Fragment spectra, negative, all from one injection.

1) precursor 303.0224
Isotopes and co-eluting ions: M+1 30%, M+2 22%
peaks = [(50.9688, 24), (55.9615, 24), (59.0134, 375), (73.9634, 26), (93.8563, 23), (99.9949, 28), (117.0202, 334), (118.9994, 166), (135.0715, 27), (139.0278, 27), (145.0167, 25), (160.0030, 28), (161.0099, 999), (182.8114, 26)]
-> Low-mass fragments fit 59.0134 C2H3O2-. tR 583 s. CE 35.

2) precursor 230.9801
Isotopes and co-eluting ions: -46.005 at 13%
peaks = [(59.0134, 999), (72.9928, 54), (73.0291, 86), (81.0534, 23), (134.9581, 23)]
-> Low-mass fragments fit 73.0291 C3H5O2-, 72.9928 C2HO3-, 59.0134 C2H3O2-. tR 612 s. CE 35.

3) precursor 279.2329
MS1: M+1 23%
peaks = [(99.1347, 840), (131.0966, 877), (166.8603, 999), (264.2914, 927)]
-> Ion formula probably C18H31O2-. Some main peaks are unassigned, so the spectrum may be mixed. tR 616 s. CE 35.

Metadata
Source: Homo sapiens
Acquired on: Thermo Orbitrap Fusion Lumos Tribrid
Study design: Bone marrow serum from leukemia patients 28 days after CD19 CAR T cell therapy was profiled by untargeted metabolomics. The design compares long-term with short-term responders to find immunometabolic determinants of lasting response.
Sample: material: bone marrow serum; method: HILIC negative; clinical group: leukemia, short-term responder to CD19 CAR T therapy; time: day 28 after CAR T infusion; treatment: CD19 CAR T cell therapy
Project: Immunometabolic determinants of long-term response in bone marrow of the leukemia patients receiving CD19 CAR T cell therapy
